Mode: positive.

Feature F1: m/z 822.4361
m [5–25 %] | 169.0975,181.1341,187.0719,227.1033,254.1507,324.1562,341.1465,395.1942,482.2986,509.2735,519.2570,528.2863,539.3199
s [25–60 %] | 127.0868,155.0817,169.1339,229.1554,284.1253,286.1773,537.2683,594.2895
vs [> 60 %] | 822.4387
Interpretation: Small ions: 169.1339 C9H17N2O+, 169.0975 C8H13N2O2+. No confident formula. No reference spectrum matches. It comes off at 249 s.

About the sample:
Organism or sample type: Burkholderia
MS platform: Orbitrap ID-X
Method: Orbitrap ID-X LC-MS/MS
Medium: 2S4G
Extract: XAD resin
Title: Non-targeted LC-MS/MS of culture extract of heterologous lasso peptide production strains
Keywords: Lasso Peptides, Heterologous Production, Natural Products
